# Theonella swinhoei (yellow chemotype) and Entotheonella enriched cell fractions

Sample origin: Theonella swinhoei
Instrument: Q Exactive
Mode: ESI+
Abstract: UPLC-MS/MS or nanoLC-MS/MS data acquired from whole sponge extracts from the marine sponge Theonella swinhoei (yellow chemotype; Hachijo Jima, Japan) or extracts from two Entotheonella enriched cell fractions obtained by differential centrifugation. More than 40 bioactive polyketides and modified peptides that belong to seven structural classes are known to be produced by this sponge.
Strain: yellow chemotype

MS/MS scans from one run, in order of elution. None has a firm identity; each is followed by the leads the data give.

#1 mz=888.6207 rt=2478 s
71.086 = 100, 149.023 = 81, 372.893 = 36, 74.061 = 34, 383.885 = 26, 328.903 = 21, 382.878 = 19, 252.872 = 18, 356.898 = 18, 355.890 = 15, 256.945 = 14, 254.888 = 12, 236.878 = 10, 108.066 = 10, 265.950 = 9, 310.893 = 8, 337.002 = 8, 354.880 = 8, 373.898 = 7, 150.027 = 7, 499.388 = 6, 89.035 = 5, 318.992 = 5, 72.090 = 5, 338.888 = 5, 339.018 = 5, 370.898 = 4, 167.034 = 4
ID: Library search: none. No formula scored well. By mass alone: 108.066 C3H10NO3+, 74.061 C3H8NO+, 71.086 C5H11+.

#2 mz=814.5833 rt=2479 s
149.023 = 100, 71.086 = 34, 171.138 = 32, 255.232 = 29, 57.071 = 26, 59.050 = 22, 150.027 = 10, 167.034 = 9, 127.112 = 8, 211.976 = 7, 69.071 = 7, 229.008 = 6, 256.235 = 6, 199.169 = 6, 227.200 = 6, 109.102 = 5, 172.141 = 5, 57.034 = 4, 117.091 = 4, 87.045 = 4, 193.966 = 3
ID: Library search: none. No formula scored well. By mass alone: 71.086 C5H11+, 69.071 C5H9+, 59.050 C3H7O+, 57.071 C4H9+.

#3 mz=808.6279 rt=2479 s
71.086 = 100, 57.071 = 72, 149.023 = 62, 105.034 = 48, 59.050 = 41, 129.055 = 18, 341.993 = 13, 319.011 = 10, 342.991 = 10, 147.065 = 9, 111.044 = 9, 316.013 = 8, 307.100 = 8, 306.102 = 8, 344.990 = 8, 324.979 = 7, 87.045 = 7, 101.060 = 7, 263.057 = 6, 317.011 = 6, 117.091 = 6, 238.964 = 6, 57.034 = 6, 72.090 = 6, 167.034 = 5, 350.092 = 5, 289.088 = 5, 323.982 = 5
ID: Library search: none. No formula scored well. By mass alone: 87.045 C4H7O2+, 71.086 C5H11+, 59.050 C3H7O+, 57.071 C4H9+, 57.034 C3H5O+.

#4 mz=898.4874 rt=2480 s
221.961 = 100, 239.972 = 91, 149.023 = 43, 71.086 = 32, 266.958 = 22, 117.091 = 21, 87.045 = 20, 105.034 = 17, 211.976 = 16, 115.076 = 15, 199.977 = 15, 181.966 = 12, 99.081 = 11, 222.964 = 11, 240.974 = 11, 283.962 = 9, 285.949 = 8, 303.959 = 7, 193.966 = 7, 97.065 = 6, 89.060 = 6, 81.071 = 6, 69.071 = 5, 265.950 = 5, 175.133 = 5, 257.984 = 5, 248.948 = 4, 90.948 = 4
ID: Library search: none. No formula scored well. By mass alone: 89.060 C4H9O2+, 87.045 C4H7O2+, 81.071 C6H9+, 71.086 C5H11+, 69.071 C5H9+.

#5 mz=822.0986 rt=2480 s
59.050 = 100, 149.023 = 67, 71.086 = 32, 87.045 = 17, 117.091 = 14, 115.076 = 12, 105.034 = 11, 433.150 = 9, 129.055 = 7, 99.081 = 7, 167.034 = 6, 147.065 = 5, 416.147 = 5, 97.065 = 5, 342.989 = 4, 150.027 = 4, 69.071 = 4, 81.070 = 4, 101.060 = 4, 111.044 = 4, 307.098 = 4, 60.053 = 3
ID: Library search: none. No formula scored well. By mass alone: 87.045 C4H7O2+, 71.086 C5H11+, 59.050 C3H7O+.

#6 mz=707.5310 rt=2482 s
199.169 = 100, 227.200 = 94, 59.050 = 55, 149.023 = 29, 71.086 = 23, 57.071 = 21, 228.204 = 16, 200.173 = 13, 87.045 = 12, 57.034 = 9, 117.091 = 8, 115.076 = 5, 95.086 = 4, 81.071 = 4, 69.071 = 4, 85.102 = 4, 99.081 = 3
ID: [M+H]+ of C38H74O11; a weak lead is CCCCCCCCCCCC(=O)OCCOCCOCCOCCOCCOCCOCCOCCOC(=O)CCCCCCCCC or something close to it. Confidence 0.67.
Structure candidates for C38H74O11 [M+H]+, most likely first: 0.67 CCCCCCCCCCCC(=O)OCCOCCOCCOCCOCCOCCOCCOCCOC(=O)CCCCCCCCC | 0.33 none of these

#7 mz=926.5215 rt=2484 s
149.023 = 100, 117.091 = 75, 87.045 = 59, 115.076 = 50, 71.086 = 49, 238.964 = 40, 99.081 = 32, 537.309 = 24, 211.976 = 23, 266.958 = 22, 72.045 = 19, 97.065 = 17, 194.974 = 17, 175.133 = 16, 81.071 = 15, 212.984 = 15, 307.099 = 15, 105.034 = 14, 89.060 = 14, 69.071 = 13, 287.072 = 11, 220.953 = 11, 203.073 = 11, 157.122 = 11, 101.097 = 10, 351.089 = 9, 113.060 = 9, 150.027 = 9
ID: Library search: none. No formula scored well. By mass alone: 89.060 C4H9O2+, 87.045 C4H7O2+, 81.071 C6H9+, 72.045 C3H6NO+, 71.086 C5H11+, 69.071 C5H9+.

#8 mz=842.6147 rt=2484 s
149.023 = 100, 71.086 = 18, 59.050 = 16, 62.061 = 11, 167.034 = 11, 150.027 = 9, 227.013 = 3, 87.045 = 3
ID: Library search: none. No formula scored well. By mass alone: 71.086 C5H11+, 62.061 C2H8NO+, 59.050 C3H7O+.

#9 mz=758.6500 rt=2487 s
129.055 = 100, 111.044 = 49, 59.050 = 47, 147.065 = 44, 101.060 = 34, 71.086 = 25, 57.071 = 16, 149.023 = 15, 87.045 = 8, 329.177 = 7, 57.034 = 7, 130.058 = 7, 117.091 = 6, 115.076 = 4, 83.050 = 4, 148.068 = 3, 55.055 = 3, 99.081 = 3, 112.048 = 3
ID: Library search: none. Tentative formulas, best first: C44H88NO8+, score 0.52. Top candidate: [M+H]+ of C44H87NO8. Assuming C44H88NO8+: assigned ions: 147.065 C6H11O4+, 129.055 C6H9O3+, 111.044 C6H7O2+, 59.050 C3H7O+.

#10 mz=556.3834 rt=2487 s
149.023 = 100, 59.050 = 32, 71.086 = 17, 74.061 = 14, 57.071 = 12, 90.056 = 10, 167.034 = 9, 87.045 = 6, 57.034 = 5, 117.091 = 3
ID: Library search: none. No formula scored well. By mass alone: 90.056 C3H8NO2+, 87.045 C4H7O2+, 74.061 C3H8NO+, 71.086 C5H11+, 59.050 C3H7O+, 57.071 C4H9+, 57.034 C3H5O+.

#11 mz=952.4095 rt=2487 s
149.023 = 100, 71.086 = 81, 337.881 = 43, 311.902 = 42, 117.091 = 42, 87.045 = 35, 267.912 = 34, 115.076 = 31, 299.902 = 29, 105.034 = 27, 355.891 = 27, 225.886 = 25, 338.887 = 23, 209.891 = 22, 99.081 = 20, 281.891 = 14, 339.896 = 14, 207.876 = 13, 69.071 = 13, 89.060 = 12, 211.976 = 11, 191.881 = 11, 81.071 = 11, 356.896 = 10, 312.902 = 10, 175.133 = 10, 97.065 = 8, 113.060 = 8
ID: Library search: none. No formula scored well. By mass alone: 89.060 C4H9O2+, 87.045 C4H7O2+, 81.071 C6H9+, 71.086 C5H11+, 69.071 C5H9+.

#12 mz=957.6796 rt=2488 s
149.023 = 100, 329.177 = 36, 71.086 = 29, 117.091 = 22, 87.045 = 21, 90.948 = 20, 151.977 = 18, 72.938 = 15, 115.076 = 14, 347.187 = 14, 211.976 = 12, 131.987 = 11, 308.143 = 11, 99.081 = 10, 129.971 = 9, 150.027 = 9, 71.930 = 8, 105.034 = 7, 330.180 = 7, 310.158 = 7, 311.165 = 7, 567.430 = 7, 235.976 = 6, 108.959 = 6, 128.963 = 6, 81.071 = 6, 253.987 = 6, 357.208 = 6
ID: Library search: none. No formula scored well. By mass alone: 87.045 C4H7O2+, 81.071 C6H9+, 71.086 C5H11+.

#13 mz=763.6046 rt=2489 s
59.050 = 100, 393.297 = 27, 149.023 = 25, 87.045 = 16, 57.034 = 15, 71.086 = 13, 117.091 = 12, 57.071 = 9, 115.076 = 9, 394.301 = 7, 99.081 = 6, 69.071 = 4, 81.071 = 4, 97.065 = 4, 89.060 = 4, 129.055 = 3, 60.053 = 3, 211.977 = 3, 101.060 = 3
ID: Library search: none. No formula scored well. By mass alone: 87.045 C4H7O2+, 71.086 C5H11+, 59.050 C3H7O+, 57.071 C4H9+, 57.034 C3H5O+.

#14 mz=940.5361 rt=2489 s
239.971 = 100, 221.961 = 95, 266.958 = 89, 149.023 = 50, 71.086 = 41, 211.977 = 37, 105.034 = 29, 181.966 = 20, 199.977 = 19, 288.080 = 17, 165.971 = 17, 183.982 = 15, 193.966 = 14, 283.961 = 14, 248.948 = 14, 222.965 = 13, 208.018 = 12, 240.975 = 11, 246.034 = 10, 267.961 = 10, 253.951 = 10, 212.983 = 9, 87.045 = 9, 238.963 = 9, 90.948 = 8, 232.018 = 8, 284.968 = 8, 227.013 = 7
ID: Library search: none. No formula scored well. By mass alone: 87.045 C4H7O2+, 71.086 C5H11+.

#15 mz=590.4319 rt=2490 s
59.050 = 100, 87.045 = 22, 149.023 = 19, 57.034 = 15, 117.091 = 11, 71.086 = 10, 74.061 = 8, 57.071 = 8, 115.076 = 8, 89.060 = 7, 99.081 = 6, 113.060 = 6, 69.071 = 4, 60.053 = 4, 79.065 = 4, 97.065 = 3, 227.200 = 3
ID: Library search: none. No formula scored well. By mass alone: 89.060 C4H9O2+, 87.045 C4H7O2+, 74.061 C3H8NO+, 71.086 C5H11+, 59.050 C3H7O+, 57.071 C4H9+, 57.034 C3H5O+.

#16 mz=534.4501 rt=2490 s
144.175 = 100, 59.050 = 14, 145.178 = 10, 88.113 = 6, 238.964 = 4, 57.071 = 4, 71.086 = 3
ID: Ion formula probably C33H60NO4+. Confidence 0.53.

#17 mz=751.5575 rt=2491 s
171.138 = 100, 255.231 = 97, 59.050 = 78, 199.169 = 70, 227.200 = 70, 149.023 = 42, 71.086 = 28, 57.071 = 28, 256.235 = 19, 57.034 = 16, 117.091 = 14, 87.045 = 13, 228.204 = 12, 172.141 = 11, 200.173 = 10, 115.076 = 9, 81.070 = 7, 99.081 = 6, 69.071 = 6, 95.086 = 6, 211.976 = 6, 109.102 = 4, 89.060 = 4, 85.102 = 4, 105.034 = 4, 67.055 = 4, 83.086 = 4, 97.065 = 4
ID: Fragment formulas: 255.231 C16H31O2+, 199.169 C12H23O2+, 171.138 C10H19O2+, 59.050 C3H7O+. Ion formula probably C40H79O12+. Confidence 0.50.
Structure candidates for C40H78O12 [M+H]+, most likely first: 0.23 CCCCCCCCCCCCCC(=O)OCCOCCOCCOCCOCCOCCOCCOCCOCCOC(=O)CCCCCCC (in silico) | 0.77 none of these

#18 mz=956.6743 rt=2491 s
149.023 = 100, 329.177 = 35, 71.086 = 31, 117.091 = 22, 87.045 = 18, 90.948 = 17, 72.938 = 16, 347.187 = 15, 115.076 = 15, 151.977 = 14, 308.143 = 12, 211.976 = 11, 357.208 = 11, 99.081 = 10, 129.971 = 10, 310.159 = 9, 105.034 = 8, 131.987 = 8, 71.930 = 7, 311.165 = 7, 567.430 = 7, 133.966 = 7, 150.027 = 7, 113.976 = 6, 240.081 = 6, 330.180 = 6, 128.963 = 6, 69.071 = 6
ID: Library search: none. No formula scored well. By mass alone: 87.045 C4H7O2+, 71.086 C5H11+, 69.071 C5H9+.

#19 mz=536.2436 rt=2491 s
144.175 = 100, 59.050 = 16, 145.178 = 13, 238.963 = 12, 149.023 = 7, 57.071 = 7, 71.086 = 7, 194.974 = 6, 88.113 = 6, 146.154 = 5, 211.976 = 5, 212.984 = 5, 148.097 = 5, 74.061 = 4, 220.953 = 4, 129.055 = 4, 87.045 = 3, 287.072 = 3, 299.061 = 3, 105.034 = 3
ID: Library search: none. No formula scored well. By mass alone: 146.154 C8H20NO+, 144.175 C9H22N+, 88.113 C5H14N+, 71.086 C5H11+, 59.050 C3H7O+, 57.071 C4H9+.
